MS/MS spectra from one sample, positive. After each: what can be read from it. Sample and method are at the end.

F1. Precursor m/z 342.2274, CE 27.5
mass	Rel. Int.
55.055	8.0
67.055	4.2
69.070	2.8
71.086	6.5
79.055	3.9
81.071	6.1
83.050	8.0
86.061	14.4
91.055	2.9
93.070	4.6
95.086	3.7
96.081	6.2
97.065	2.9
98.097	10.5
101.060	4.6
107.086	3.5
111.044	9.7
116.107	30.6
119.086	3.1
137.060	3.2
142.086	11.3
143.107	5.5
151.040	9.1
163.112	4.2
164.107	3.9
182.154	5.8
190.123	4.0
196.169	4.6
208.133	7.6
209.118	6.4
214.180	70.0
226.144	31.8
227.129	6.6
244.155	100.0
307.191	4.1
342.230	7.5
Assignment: Best ion formula, uncertain: C18H32NO5+. Confidence 0.81.
Fragment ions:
  55.055: C4H7+
  67.055: C5H7+
  71.086: C5H11+
  81.071: C6H9+
  83.050: C5H7O+
  86.061: C4H8NO+
  93.070: C7H9+
  96.081: C6H10N+
  98.097: C6H12N+
  101.060: C5H9O2+
  111.044: C6H7O2+
  116.107: C6H14NO+
  142.086: C7H12NO2+
  143.107: C8H15O2+
  151.040: C8H7O3+
  163.112: C11H15O+
  182.154: C11H20NO+
  196.169: C12H22NO+
  208.133: C12H18NO2+
  209.118: C12H17O3+
  214.180: C12H24NO2+
  226.144: C12H20NO3+
  227.129: C12H19O4+
  244.155: C12H22NO4+ (loss of C6H10O)
  307.191: C18H27O4+ (loss of H2O + NH3)
  342.230: C18H32NO5+ (precursor)

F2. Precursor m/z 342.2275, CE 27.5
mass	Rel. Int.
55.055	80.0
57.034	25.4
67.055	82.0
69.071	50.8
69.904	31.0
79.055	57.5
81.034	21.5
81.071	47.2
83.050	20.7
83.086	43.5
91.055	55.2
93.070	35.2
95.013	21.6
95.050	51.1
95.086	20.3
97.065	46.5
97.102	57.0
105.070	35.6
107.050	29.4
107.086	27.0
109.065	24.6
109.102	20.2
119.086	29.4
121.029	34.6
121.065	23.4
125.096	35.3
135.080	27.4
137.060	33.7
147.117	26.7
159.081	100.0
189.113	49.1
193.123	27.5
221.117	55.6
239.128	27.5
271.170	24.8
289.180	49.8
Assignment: Ion C18H32NO5+, likely [M+NH4]+ of C18H28O5; structure open. Confidence 0.88.
Fragment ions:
  55.055: C4H7+
  57.034: C3H5O+
  67.055: C5H7+
  69.071: C5H9+
  79.055: C6H7+
  81.034: C5H5O+
  81.071: C6H9+
  83.050: C5H7O+
  83.086: C6H11+
  91.055: C7H7+
  93.070: C7H9+
  95.013: C5H3O2+
  95.050: C6H7O+
  95.086: C7H11+
  97.065: C6H9O+
  97.102: C7H13+
  105.070: C8H9+
  107.050: C7H7O+
  107.086: C8H11+
  109.065: C7H9O+
  109.102: C8H13+
  119.086: C9H11+
  121.029: C7H5O2+
  121.065: C8H9O+
  125.096: C8H13O+
  135.080: C9H11O+
  137.060: C8H9O2+
  147.117: C11H15+
  159.081: C11H11O+
  189.113: C9H17O4+
  193.123: C12H17O2+
  239.128: C13H19O4+
  271.170: C18H23O2+ (loss of H9NO3)
  289.180: C18H25O3+ (loss of 2 H2O + NH3)

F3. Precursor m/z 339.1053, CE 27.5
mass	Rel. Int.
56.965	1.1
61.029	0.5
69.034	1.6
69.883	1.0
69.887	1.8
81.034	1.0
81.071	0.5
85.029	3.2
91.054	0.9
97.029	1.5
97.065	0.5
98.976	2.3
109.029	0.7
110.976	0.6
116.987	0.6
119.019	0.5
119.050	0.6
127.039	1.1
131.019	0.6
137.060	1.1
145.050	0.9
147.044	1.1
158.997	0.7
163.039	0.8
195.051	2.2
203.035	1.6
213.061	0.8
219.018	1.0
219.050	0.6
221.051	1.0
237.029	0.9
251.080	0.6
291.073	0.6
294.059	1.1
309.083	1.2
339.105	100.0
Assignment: Ion C14H20NaO8+, likely [M+Na]+ of C14H20O8; structure open. Confidence 0.75.
Fragment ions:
  61.029: C2H5O2+
  69.034: C4H5O+
  81.034: C5H5O+
  81.071: C6H9+
  85.029: C4H5O2+
  91.054: C7H7+
  97.029: C5H5O2+
  97.065: C6H9O+
  109.029: C6H5O2+
  119.050: C8H7O+
  127.039: C6H7O3+
  137.060: C8H9O2+
  145.050: C6H9O4+
  147.044: C9H7O2+
  163.039: C9H7O3+
  195.051: C6H11O7+
  203.035: C11H7O4+
  213.061: C6H13O8+
  339.105: C14H20NaO8+ (precursor)

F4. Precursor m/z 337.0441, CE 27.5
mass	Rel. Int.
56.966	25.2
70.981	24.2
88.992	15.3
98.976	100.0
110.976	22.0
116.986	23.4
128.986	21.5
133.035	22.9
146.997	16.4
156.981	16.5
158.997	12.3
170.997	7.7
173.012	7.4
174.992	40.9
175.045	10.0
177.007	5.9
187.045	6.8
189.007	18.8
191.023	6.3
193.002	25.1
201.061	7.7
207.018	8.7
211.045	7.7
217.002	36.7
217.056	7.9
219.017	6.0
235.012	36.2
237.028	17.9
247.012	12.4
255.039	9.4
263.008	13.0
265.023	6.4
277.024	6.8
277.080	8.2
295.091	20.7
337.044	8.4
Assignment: Precursor loses C6H10O5 to 174.992, C6H12O6 to 156.981.

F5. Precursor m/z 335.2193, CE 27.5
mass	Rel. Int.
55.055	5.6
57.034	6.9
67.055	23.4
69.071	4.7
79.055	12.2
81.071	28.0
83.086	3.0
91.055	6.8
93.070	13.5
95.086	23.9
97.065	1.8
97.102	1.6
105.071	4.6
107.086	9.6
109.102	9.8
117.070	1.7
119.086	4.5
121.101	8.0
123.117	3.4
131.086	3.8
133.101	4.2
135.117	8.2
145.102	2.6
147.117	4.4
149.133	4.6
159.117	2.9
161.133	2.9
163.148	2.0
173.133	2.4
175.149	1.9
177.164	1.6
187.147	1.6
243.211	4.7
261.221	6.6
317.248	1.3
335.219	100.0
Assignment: Ion C18H32NaO4+, likely [M+Na]+ of C18H32O4; structure open. Confidence 0.76.
Fragment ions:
  55.055: C4H7+
  57.034: C3H5O+
  67.055: C5H7+
  69.071: C5H9+
  79.055: C6H7+
  81.071: C6H9+
  83.086: C6H11+
  91.055: C7H7+
  93.070: C7H9+
  95.086: C7H11+
  97.065: C6H9O+
  97.102: C7H13+
  105.071: C8H9+
  107.086: C8H11+
  109.102: C8H13+
  117.070: C9H9+
  119.086: C9H11+
  121.101: C9H13+
  123.117: C9H15+
  131.086: C10H11+
  133.101: C10H13+
  135.117: C10H15+
  145.102: C11H13+
  147.117: C11H15+
  149.133: C11H17+
  159.117: C12H15+
  161.133: C12H17+
  163.148: C12H19+
  173.133: C13H17+
  175.149: C13H19+
  177.164: C13H21+
  243.211: C18H27+ (loss of H5NaO4)
  335.219: C18H32NaO4+ (precursor)

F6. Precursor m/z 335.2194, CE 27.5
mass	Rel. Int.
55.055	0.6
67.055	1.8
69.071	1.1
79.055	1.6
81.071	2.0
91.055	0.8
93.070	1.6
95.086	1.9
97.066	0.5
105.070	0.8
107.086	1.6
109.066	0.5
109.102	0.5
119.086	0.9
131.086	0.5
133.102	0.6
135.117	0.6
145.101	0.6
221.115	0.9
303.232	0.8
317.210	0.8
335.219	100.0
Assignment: Ion C18H32NaO4+, likely [M+Na]+ of C18H32O4; structure open. Confidence 0.73.
Fragment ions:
  55.055: C4H7+
  67.055: C5H7+
  69.071: C5H9+
  79.055: C6H7+
  81.071: C6H9+
  91.055: C7H7+
  93.070: C7H9+
  95.086: C7H11+
  97.066: C6H9O+
  105.070: C8H9+
  107.086: C8H11+
  109.066: C7H9O+
  109.102: C8H13+
  119.086: C9H11+
  131.086: C10H11+
  133.102: C10H13+
  135.117: C10H15+
  145.101: C11H13+
  221.115: C11H18NaO3+
  317.210: C18H30NaO3+ (loss of H2O)
  335.219: C18H32NaO4+ (precursor)

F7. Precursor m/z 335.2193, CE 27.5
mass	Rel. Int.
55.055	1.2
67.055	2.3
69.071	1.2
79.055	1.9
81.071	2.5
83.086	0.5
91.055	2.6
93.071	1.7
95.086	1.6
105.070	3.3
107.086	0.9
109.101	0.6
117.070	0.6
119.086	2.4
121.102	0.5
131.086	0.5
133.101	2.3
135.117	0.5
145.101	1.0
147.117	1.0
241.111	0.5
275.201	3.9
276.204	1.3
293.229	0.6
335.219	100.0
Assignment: Best ion formula, uncertain: C18H32NaO4+. The call may need more than this one scan. Confidence 0.64.
Fragment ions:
  55.055: C4H7+
  67.055: C5H7+
  69.071: C5H9+
  79.055: C6H7+
  81.071: C6H9+
  83.086: C6H11+
  91.055: C7H7+
  93.071: C7H9+
  95.086: C7H11+
  105.070: C8H9+
  107.086: C8H11+
  109.101: C8H13+
  117.070: C9H9+
  119.086: C9H11+
  121.102: C9H13+
  131.086: C10H11+
  133.101: C10H13+
  135.117: C10H15+
  145.101: C11H13+
  147.117: C11H15+
  275.201: C18H27O2+ (loss of H5NaO2)
  335.219: C18H32NaO4+ (precursor)

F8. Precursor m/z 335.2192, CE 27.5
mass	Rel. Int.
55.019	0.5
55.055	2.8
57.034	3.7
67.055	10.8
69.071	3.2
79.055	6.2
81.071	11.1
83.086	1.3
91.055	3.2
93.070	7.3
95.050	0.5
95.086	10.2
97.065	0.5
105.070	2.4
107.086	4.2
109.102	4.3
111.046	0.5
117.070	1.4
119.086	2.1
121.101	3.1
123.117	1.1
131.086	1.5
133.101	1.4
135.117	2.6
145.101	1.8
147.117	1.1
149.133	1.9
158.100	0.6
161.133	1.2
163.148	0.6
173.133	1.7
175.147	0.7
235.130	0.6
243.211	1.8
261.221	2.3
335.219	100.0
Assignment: Ion C18H32NaO4+, likely [M+Na]+ of C18H32O4; structure open. Confidence 0.76.
Fragment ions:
  55.019: C3H3O+
  55.055: C4H7+
  57.034: C3H5O+
  67.055: C5H7+
  69.071: C5H9+
  79.055: C6H7+
  81.071: C6H9+
  83.086: C6H11+
  91.055: C7H7+
  93.070: C7H9+
  95.050: C6H7O+
  95.086: C7H11+
  97.065: C6H9O+
  105.070: C8H9+
  107.086: C8H11+
  109.102: C8H13+
  117.070: C9H9+
  119.086: C9H11+
  121.101: C9H13+
  123.117: C9H15+
  131.086: C10H11+
  133.101: C10H13+
  135.117: C10H15+
  145.101: C11H13+
  147.117: C11H15+
  149.133: C11H17+
  161.133: C12H17+
  163.148: C12H19+
  173.133: C13H17+
  243.211: C18H27+ (loss of H5NaO4)
  335.219: C18H32NaO4+ (precursor)

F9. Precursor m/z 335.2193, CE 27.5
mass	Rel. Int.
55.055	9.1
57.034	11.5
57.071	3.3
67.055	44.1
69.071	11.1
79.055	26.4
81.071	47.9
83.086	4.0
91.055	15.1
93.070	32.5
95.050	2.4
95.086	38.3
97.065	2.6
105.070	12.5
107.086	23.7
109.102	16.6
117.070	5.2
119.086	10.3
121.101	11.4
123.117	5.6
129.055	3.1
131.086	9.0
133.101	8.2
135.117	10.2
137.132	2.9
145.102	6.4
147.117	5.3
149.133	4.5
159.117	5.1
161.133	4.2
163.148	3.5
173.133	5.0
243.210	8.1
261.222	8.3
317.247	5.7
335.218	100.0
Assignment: Low-mass fragments fit 163.148 C12H19+, 149.133 C11H17+, 135.117 C10H15+, 133.101 C10H13+, 131.086 C10H11+, 129.055 C6H9O3+, 123.117 C9H15+, 121.101 C9H13+, 119.086 C9H11+, 117.070 C9H9+, 109.102 C8H13+, 107.086 C8H11+, 105.070 C8H9+, 97.065 C6H9O+, 95.086 C7H11+, 95.050 C6H7O+, 93.070 C7H9+, 91.055 C7H7+, 83.086 C6H11+, 81.071 C6H9+, 79.055 C6H7+. Commonly read as 91.055 (benzyl or tropylium), though other structures fit.

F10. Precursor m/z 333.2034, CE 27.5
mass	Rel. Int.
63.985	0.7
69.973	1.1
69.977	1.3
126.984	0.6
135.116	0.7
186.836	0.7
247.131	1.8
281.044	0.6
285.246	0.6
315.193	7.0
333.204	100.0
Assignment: Best ion formula, uncertain: C18H30NaO4+.

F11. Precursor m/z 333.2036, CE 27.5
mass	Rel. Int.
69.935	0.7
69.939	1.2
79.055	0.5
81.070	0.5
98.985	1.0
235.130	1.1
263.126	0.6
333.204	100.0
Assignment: Best ion formula, uncertain: C18H30NaO4+.

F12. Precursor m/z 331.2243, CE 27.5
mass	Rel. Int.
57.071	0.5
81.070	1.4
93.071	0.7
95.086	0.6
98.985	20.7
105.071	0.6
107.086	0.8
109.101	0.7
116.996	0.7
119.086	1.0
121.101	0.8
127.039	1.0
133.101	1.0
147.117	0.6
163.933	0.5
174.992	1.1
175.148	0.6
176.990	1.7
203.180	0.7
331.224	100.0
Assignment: Low-mass fragments fit 81.070 C6H9+. Tentative formulas, best first: C19H32NaO3+, score 0.47.

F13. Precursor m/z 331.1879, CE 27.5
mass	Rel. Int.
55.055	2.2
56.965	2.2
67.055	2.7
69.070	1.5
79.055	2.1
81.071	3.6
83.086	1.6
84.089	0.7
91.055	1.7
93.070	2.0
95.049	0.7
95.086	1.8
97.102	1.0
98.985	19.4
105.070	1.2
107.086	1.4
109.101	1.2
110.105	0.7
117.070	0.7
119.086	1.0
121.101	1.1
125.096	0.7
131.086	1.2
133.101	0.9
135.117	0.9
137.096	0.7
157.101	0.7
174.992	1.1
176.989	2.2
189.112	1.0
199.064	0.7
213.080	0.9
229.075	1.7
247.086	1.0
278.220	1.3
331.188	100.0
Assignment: Best ion formula, uncertain: C18H28NaO4+. Confidence 0.67.
Fragment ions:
  55.055: C4H7+
  67.055: C5H7+
  69.070: C5H9+
  79.055: C6H7+
  81.071: C6H9+
  83.086: C6H11+
  91.055: C7H7+
  93.070: C7H9+
  95.086: C7H11+
  97.102: C7H13+
  105.070: C8H9+
  107.086: C8H11+
  109.101: C8H13+
  119.086: C9H11+
  121.101: C9H13+
  131.086: C10H11+
  133.101: C10H13+
  135.117: C10H15+
  189.112: C9H17O4+
  331.188: C18H28NaO4+ (precursor)

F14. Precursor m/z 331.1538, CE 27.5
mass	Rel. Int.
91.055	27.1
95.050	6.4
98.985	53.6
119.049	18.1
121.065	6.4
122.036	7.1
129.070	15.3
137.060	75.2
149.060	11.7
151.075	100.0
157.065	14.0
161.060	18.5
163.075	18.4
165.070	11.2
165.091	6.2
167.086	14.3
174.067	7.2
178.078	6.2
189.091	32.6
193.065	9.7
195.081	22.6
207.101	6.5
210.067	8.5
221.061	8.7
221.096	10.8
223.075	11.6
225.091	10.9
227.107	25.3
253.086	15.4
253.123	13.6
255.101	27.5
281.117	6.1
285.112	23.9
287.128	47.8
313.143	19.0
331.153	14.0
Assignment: Ion C19H23O5+, likely [M+H]+ of C19H22O5; structure open. Confidence 0.86.
Fragment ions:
  91.055: C7H7+
  95.050: C6H7O+
  119.049: C8H7O+
  121.065: C8H9O+
  129.070: C10H9+
  137.060: C8H9O2+
  149.060: C9H9O2+
  151.075: C9H11O2+
  157.065: C11H9O+
  161.060: C10H9O2+
  163.075: C10H11O2+
  165.070: C13H9+
  165.091: C10H13O2+
  167.086: C13H11+
  189.091: C12H13O2+
  195.081: C14H11O+
  221.096: C16H13O+
  225.091: C15H13O2+
  227.107: C15H15O2+
  253.086: C16H13O3+ (loss of C3H10O2)
  253.123: C17H17O2+ (loss of C2H6O3)
  255.101: C16H15O3+ (loss of C3H8O2)
  285.112: C17H17O4+ (loss of C2H6O)
  331.153: C19H23O5+ (precursor)

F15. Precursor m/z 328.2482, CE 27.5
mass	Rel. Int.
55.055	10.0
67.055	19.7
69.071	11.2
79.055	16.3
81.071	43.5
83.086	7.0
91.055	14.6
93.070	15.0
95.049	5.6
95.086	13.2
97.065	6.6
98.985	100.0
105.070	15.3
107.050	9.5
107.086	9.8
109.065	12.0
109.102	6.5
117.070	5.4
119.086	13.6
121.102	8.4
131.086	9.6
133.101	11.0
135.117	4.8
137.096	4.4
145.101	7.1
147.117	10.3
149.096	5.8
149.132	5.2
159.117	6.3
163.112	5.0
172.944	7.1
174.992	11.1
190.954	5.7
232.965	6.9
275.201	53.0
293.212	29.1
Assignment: Ion C18H34NO4+, likely [M+NH4]+ of C18H30O4; structure open. Confidence 0.95.
Fragment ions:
  55.055: C4H7+
  67.055: C5H7+
  69.071: C5H9+
  79.055: C6H7+
  81.071: C6H9+
  83.086: C6H11+
  91.055: C7H7+
  93.070: C7H9+
  95.049: C6H7O+
  95.086: C7H11+
  97.065: C6H9O+
  105.070: C8H9+
  107.050: C7H7O+
  107.086: C8H11+
  109.065: C7H9O+
  109.102: C8H13+
  117.070: C9H9+
  119.086: C9H11+
  121.102: C9H13+
  131.086: C10H11+
  133.101: C10H13+
  135.117: C10H15+
  137.096: C9H13O+
  145.101: C11H13+
  147.117: C11H15+
  149.096: C10H13O+
  149.132: C11H17+
  159.117: C12H15+
  163.112: C11H15O+
  275.201: C18H27O2+ (loss of 2 H2O + NH3)
  293.212: C18H29O3+ (loss of H2O + NH3)

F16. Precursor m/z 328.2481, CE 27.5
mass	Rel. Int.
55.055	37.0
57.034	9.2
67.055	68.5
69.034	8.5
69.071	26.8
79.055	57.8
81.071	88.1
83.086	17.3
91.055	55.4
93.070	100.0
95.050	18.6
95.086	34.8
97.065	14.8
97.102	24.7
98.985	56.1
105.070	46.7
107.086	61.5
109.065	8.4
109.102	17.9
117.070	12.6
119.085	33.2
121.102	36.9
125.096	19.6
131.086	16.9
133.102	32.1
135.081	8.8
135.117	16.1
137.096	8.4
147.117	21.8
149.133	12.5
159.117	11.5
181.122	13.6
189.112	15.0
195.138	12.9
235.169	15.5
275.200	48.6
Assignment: Ion C18H34NO4+, likely [M+NH4]+ of C18H30O4; structure open. Confidence 0.89.
Fragment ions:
  55.055: C4H7+
  57.034: C3H5O+
  67.055: C5H7+
  69.034: C4H5O+
  69.071: C5H9+
  79.055: C6H7+
  81.071: C6H9+
  83.086: C6H11+
  91.055: C7H7+
  93.070: C7H9+
  95.050: C6H7O+
  95.086: C7H11+
  97.065: C6H9O+
  97.102: C7H13+
  105.070: C8H9+
  107.086: C8H11+
  109.065: C7H9O+
  109.102: C8H13+
  117.070: C9H9+
  119.085: C9H11+
  121.102: C9H13+
  125.096: C8H13O+
  131.086: C10H11+
  133.102: C10H13+
  135.081: C9H11O+
  135.117: C10H15+
  137.096: C9H13O+
  147.117: C11H15+
  149.133: C11H17+
  159.117: C12H15+
  181.122: C11H17O2+
  189.112: C9H17O4+
  195.138: C12H19O2+
  235.169: C15H23O2+ (loss of C3H11NO2)

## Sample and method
Source given for the study: Boehmeria nivea
Acquired on: Q Exactive
Project: Reference metabolome of Boehmeria nivea, several tissues, redundant spectra removed
